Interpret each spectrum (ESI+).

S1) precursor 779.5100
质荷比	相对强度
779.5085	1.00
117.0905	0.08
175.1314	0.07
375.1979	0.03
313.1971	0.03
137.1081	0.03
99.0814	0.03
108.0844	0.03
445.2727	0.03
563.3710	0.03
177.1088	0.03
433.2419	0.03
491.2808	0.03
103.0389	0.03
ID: By mass alone: 137.1081 C8H13N2+, 103.0389 C4H7O3+, 99.0814 C6H11O+. No confident formula. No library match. Observed at 532 s.

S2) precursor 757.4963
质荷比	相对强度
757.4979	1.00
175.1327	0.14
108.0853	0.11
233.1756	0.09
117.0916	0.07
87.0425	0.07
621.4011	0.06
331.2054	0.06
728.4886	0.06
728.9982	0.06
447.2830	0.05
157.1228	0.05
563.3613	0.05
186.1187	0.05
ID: By mass alone: 157.1228 C9H17O2+, 117.0916 C6H13O2+. No confident formula. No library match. Observed at 538 s.

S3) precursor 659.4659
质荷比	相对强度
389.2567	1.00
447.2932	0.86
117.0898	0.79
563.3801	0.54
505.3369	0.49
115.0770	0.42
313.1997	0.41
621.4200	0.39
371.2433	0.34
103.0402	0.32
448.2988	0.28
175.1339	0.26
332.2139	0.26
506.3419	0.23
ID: No confident formula. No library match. Observed at 525 s.

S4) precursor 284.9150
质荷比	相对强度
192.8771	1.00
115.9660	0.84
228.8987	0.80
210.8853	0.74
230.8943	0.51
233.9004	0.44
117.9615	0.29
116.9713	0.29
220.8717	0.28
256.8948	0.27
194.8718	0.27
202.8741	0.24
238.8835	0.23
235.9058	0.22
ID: Likely inorganic or metal-containing ion. (p = 0.80). Observed at 796 s.

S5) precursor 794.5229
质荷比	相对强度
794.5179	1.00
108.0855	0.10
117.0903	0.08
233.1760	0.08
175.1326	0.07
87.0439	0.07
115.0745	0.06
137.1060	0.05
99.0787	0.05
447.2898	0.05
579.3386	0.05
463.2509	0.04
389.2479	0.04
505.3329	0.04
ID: By mass alone: 87.0439 C4H7O2+. No confident formula. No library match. Observed at 518 s.

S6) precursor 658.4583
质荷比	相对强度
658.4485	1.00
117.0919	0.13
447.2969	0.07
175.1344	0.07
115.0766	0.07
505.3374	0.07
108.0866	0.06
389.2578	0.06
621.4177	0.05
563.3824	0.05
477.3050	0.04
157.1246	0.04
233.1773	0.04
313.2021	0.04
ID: By mass alone: 117.0919 C6H13O2+. No confident formula. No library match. Observed at 611 s.

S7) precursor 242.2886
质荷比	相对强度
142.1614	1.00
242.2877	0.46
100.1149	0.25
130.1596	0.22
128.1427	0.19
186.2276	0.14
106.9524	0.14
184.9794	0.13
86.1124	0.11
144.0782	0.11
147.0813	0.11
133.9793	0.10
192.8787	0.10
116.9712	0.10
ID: Losses from the precursor: C4H8 to 186.2276. No confident formula. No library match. Observed at 759 s.

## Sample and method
Organism: Mus musculus
Acquired on: maXis
Run details: material: feces; method: C18 reverse phase, positive ESI LC-MS/MS; treatment: drinking water only (control); treatment stage: Post-treatment; time: day after treatment: d14
Keywords: Metabolomics
